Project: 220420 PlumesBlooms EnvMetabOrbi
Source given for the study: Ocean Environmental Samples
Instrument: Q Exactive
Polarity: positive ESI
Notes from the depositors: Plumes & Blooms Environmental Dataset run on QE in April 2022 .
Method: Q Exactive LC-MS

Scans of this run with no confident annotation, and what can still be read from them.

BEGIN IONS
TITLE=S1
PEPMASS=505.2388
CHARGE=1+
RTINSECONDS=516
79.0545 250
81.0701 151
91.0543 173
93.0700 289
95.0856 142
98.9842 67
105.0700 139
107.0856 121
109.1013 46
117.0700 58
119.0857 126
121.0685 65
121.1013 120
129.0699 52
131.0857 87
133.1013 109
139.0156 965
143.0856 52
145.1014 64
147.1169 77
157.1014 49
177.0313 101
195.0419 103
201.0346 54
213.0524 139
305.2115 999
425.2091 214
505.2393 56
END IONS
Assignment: Fragments with one fitting formula: 147.1169 C11H15+, 145.1014 C11H13+, 143.0856 C11H11+, 133.1013 C10H13+, 131.0857 C10H11+, 129.0699 C10H9+, 121.1013 C9H13+, 119.0857 C9H11+, 117.0700 C9H9+, 107.0856 C8H11+, 105.0700 C8H9+, 95.0856 C7H11+, 93.0700 C7H9+, 91.0543 C7H7+, 81.0701 C6H9+, 79.0545 C6H7+. Formula: undetermined. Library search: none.

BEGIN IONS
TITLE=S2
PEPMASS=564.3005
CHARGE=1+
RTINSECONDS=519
81.0701 101 C6H9+
83.0494 85 C5H7O+
93.0700 107 C7H9+
95.0857 112 C7H11+
101.0597 219 C5H9O2+
105.0705 91 C8H9+
107.0857 124 C8H11+
109.0650 112 C7H9O+
109.1014 96 C8H13+
111.0442 480 C6H7O2+
119.0855 112 C9H11+
121.0649 102 C8H9O+
121.1014 84 C9H13+
129.0548 561 C6H9O3+
133.1014 101 C10H13+
135.0807 103 C9H11O+
145.1014 103 C11H13+
147.0654 241 C6H11O4+
147.0797 91 C10H11O+
149.0961 96 C10H13O+
159.1172 141 C12H15+
161.0963 130 C11H13O+
165.0911 95 C10H13O2+
183.1017 277 C10H15O3+
201.1122 999 C10H17O4+
329.1603 127 C16H25O7+
401.2197 191 C23H31NO5+•
529.2824 163
END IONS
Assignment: Ion C26H46NO12+, likely [M+NH4]+ of C26H42O12; structure open. Class: Carboxylic acids and derivatives. A better scan would help confirm this. (p = 0.90).
Structure candidates for C26H42O12 [M+NH4]+, most likely first: O=C(O)CCCCC(=O)OCCCCOC(=O)CCCCC(=O)OCCCCOC(=O)CCCCC(=O)O (in silico) 14% | something else 86%

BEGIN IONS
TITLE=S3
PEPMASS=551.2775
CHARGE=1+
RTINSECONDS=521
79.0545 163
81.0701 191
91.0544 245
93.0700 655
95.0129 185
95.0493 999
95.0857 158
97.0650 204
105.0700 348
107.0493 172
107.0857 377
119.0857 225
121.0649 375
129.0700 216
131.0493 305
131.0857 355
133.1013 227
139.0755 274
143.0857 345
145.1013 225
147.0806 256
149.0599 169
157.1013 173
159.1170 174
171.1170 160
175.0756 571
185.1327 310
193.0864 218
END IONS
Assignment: Fragments with one fitting formula: 171.1170 C13H15+, 159.1170 C12H15+, 157.1013 C12H13+, 145.1013 C11H13+, 143.0857 C11H11+, 139.0755 C8H11O2+, 133.1013 C10H13+, 131.0857 C10H11+, 129.0700 C10H9+, 121.0649 C8H9O+, 119.0857 C9H11+, 107.0857 C8H11+, 107.0493 C7H7O+, 105.0700 C8H9+, 97.0650 C6H9O+, 95.0857 C7H11+, 95.0493 C6H7O+, 95.0129 C5H3O2+, 93.0700 C7H9+, 91.0544 C7H7+, 81.0701 C6H9+, 79.0545 C6H7+. Formula candidates: C29H44O8P+ (100% of fragment height). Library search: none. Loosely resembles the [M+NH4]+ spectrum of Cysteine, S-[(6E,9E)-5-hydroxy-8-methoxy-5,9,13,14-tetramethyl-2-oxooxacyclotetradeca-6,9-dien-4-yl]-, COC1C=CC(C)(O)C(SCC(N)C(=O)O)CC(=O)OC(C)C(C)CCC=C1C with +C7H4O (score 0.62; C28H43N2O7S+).

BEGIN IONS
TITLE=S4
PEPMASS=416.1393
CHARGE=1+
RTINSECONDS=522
76.0396 233 C2H6NO2+
79.0545 180 C6H7+
81.0701 519 C6H9+
93.0700 156 C7H9+
102.0550 213 C4H8NO2+
107.0856 162 C8H11+
109.0649 999 C7H9O+
121.1016 154 C9H13+
126.0915 394 C7H12NO+
133.1012 234 C10H13+
145.1017 169 C11H13+
159.0806 173 C11H11O+
161.0960 261 C11H13O+
181.0870 163 C10H13O3+
191.0618 297 C12H12Cl+
195.0576 220 C11H12ClO+
211.1119 448 C15H15O+
219.0574 973 C13H12ClO+
223.1491 154 C17H19+
245.0736 160 C12H17Cl2N+•
251.1436 723 C18H19O+
259.1258 152 C17H20Cl+
287.1201 415 C18H20ClO+
304.1466 576 C18H23ClNO+
323.0967 163 C18H21Cl2O+
362.1519 359 C20H25ClNO3+
367.1760 180
398.1289 179 C20H26Cl2NO3+
END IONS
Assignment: Ion formula probably C20H28Cl2NO4+. (p = 0.69)

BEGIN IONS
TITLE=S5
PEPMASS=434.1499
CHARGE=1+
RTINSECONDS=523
81.0701 558 C6H9+
85.0649 267 C5H9O+
93.0702 294 C7H9+
95.0857 260 C7H11+
97.0650 265 C6H9O+
102.0551 417 C4H8NO2+
107.0858 252 C8H11+
109.0650 538 C7H9O+
119.0858 271 C9H11+
126.0918 272 C7H12NO+
133.1012 324 C10H13+
145.1014 303 C11H13+
157.1015 252 C12H13+
177.0909 290 C11H13O2+
191.0608 251
211.1124 543 C15H15O+
219.0576 999 C13H12ClO+
251.1269 500
251.1451 434
287.1202 357 C18H20ClO+
304.1477 532
353.2115 245
362.1533 269
371.2263 247
381.2061 306
399.2205 499
417.1810 304
417.2290 321
END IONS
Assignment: Ion formula probably C20H30Cl2NO5+. Another ion of the same compound would help confirm this. (p = 0.64)

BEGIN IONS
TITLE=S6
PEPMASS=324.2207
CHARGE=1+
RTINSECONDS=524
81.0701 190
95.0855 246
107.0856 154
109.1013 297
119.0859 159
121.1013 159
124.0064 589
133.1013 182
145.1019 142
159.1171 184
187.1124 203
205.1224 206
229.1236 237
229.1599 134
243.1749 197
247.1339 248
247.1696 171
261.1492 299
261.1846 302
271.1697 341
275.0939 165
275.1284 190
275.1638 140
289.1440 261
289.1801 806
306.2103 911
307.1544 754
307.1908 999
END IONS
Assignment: Composition C15H34NO4S+; not identified further. A better scan would help confirm this.

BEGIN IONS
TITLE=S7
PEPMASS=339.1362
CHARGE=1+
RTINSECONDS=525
93.0699 158 C7H9+
95.0854 153 C7H11+
105.0702 133 C8H9+
107.0857 263 C8H11+
119.0857 174 C9H11+
121.1013 170 C9H13+
123.0807 133 C8H11O+
145.1015 147 C11H13+
149.0967 186 C10H13O+
151.0757 728 C9H11O2+
159.0807 162 C11H11O+
171.0807 189 C12H11O+
173.0965 189 C12H13O+
175.1119 150 C12H15O+
177.0551 269 C10H9O3+
177.0912 198 C11H13O2+
179.1062 151 C11H15O2+
187.1121 145 C13H15O+
201.1277 136 C14H17O+
215.1440 179 C15H19O+
219.1018 604 C13H15O3+
229.1234 218 C15H17O2+
243.1384 999 C16H19O2+
245.1177 203 C15H17O3+
261.1489 450 C16H21O3+
303.1601 588 C18H23O4+
321.2386 242
322.1735 185
END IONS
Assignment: Ion formula probably C18H24ClO4+. Another ion of the same compound would help confirm this. (p = 0.65)

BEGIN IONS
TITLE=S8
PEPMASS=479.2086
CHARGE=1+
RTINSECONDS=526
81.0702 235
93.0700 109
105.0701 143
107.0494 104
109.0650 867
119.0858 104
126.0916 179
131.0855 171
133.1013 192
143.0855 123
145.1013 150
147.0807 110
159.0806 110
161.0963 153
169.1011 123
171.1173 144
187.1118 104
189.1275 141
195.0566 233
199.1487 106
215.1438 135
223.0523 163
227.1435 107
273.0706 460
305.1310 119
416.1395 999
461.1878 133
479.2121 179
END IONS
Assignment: Fragments with one fitting formula: 171.1173 C13H15+, 169.1011 C13H13+, 145.1013 C11H13+, 143.0855 C11H11+, 133.1013 C10H13+, 131.0855 C10H11+, 126.0916 C7H12NO+, 119.0858 C9H11+, 109.0650 C7H9O+, 107.0494 C7H7O+, 105.0701 C8H9+, 93.0700 C7H9+, 81.0702 C6H9+. Formula: undetermined. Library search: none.

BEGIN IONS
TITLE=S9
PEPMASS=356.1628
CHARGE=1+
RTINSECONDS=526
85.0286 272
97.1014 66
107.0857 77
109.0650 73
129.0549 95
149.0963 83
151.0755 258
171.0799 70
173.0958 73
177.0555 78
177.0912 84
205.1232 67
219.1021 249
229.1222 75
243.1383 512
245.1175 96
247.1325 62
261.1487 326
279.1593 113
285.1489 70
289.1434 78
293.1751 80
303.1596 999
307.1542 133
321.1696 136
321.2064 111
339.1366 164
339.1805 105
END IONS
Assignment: Probably not a sample metabolite as such: calcium adduct ion, CaC15H28N2O5+. (p = 0.64)

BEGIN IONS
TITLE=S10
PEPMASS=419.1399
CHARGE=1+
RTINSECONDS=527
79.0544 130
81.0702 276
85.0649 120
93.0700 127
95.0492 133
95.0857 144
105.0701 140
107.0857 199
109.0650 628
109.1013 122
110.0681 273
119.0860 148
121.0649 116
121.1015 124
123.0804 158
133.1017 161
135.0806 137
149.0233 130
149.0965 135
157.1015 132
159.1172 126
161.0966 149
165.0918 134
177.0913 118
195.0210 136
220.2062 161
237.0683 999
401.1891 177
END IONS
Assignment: Fragments with one fitting formula: 159.1172 C12H15+, 157.1015 C12H13+, 149.0965 C10H13O+, 135.0806 C9H11O+, 133.1017 C10H13+, 123.0804 C8H11O+, 121.1015 C9H13+, 121.0649 C8H9O+, 119.0860 C9H11+, 109.1013 C8H13+, 109.0650 C7H9O+, 107.0857 C8H11+, 105.0701 C8H9+, 95.0857 C7H11+, 95.0492 C6H7O+, 93.0700 C7H9+, 85.0649 C5H9O+, 81.0702 C6H9+, 79.0544 C6H7+. Formula: undetermined. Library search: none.

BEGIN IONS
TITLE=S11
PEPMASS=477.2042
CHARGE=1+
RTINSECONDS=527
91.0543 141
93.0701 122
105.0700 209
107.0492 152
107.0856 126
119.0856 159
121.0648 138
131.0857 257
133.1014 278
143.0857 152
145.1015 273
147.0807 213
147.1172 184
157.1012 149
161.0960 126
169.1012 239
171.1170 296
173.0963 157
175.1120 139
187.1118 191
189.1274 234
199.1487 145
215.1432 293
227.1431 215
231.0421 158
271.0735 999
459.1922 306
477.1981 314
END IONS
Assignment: Fragments with one fitting formula: 171.1170 C13H15+, 169.1012 C13H13+, 161.0960 C11H13O+, 157.1012 C12H13+, 147.1172 C11H15+, 145.1015 C11H13+, 143.0857 C11H11+, 133.1014 C10H13+, 131.0857 C10H11+, 121.0648 C8H9O+, 119.0856 C9H11+, 107.0856 C8H11+, 107.0492 C7H7O+, 105.0700 C8H9+, 93.0701 C7H9+, 91.0543 C7H7+. Formula: undetermined. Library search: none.

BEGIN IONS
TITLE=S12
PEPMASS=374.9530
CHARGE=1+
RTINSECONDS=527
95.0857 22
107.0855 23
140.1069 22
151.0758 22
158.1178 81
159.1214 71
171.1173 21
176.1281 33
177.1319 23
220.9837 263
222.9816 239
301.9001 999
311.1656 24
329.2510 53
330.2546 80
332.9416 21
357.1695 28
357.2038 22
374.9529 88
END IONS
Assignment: Fragments with one fitting formula: 158.1178 C8H16NO2+. Formula candidates: C16H9BrClN2O2+ (40% of fragment height). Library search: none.

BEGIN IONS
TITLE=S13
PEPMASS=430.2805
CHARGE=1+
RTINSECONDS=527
87.0442 538 C4H7O2+
89.0599 79 C4H9O2+
103.0391 999 C4H7O3+
121.0649 143 C8H9O+
133.0649 205 C9H9O+
135.0806 177 C9H11O+
147.0806 123 C10H11O+
149.0963 118 C10H13O+
159.0807 61 C11H11O+
161.0962 146 C11H13O+
165.0914 78 C10H13O2+
173.0962 60 C12H13O+
175.1120 140 C12H15O+
187.1119 132 C13H15O+
189.1275 86 C13H17O+
193.1225 63 C12H17O2+
207.1380 102 C13H19O2+
219.1382 108 C14H19O2+
221.1171 62 C13H17O3+
265.1439 59
275.1647 73
279.1596 74
293.1752 219
297.1335 81
311.1493 242
325.1651 538
339.1807 717
395.2439 147 C22H35O6+
END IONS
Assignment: Ion formula probably C22H40NO7+. (p = 0.75)

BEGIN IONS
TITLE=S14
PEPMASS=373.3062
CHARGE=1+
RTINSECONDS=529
81.0702 42 C6H9+
93.0701 22
95.0857 49 C7H11+
98.0968 25
99.0805 32
107.0857 30
109.0649 21
109.1014 20
121.1013 20
123.0805 49 C8H11O+
140.1072 189 C8H14NO+
141.0912 40 C8H13O2+
151.0756 20
158.1179 906 C8H16NO2+
176.1284 378 C8H18NO3+
310.2382 173 C18H32NO3+
328.2487 999 C18H34NO4+
355.1903 43
END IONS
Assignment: Ion formula probably C20H41N2O4+. (p = 0.71)

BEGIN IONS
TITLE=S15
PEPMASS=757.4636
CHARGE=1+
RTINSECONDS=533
84.0464 13
91.8935 19
93.0701 31 C7H9+
95.0494 19 C6H7O+
105.0704 15 C8H9+
107.8701 13
112.1122 19 C7H14N+
118.0691 14
131.0856 20 C10H11+
138.1646 16
147.0809 20 C10H11O+
218.0040 14
248.2013 34 C16H26NO+
309.0593 16
437.5166 17
661.4263 31
679.4324 138 C40H59N2O7+
697.4433 274 C40H61N2O8+
721.4503 19
739.4548 82 C42H63N2O9+
757.4643 999 C42H65N2O10+ (precursor)
END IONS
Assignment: Ion C42H65N2O10+, likely [M+H]+ of C42H64N2O10; structure open. (p = 0.71).
Structure candidates for C42H64N2O10 [M+H]+, most likely first: CNCCNCC1(O)C2OC(=O)C=C2C2C(CC3(O)C2(C)CCC2C3(O)CC3CC(C(C)C4CCCC4)CCC4C(O)CCC2(C=O)C34OC(C)=O)C1O (in silico) 5% | CNCCNCC1(O)C2OC(=O)C=C2C2C(CC3(OC(C)=O)C2(C)CCC2C3(O)CC3CC(C(C)C4CCCC4)CCC4C(O)CCC2(C=O)C34O)C1O (in silico) 3% | CNCCNCC1(O)C2OC(=O)C=C2C2C(CC3(O)C2(C)CCC2C3(O)CC3CC(C(C)C4CCCC4)CCC4C(OC(C)=O)CCC2(C=O)C34O)C1O (in silico) 3% | something else 89%

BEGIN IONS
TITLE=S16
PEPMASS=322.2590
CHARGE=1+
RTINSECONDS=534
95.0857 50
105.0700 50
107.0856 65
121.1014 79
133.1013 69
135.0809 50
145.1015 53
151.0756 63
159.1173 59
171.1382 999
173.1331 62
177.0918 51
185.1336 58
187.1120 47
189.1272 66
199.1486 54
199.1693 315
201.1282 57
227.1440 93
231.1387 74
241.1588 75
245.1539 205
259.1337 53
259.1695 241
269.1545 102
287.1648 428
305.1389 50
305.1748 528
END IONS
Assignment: Ion C16H36NO5+, likely [M+NH4]+ of C16H32O5; structure open. Some main peaks are unassigned, so the spectrum may be mixed.

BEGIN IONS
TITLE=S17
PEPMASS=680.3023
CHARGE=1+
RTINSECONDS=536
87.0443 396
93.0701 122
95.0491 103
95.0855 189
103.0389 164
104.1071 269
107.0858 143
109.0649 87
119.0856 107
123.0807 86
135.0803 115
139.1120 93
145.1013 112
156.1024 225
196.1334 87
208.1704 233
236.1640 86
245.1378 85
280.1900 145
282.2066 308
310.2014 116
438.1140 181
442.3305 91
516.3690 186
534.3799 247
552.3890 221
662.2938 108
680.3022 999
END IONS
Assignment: Fragments with one fitting formula: 156.1024 C8H14NO2+, 145.1013 C11H13+, 139.1120 C9H15O+, 135.0803 C9H11O+, 123.0807 C8H11O+, 119.0856 C9H11+, 109.0649 C7H9O+, 107.0858 C8H11+, 104.1071 C5H14NO+, 103.0389 C4H7O3+, 95.0855 C7H11+, 95.0491 C6H7O+, 93.0701 C7H9+, 87.0443 C4H7O2+. Formula: undetermined. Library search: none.

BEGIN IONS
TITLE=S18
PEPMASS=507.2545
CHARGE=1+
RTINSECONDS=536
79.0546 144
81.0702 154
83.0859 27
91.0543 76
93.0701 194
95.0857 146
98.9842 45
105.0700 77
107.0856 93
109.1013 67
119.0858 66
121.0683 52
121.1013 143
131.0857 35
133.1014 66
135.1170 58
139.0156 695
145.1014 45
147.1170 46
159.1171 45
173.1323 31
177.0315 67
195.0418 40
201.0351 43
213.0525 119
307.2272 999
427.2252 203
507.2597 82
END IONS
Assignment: Fragments with one fitting formula: 135.1170 C10H15+, 133.1014 C10H13+, 121.1013 C9H13+, 119.0858 C9H11+, 109.1013 C8H13+, 107.0856 C8H11+, 105.0700 C8H9+, 95.0857 C7H11+, 93.0701 C7H9+, 91.0543 C7H7+, 81.0702 C6H9+, 79.0546 C6H7+. Formula: undetermined. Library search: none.

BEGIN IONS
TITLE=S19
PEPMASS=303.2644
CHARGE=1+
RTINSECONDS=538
81.0701 28
95.0857 26
107.0856 29
121.1013 22
163.1483 69 C12H19+
173.1328 34
180.1749 87
181.1589 44
208.1699 56 C13H22NO+
226.1805 999 C13H24NO2+
258.2068 197 C14H28NO3+
259.1909 108
285.1490 28
285.1847 21
END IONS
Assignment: Ion formula probably C16H35N2O3+. (p = 0.60)
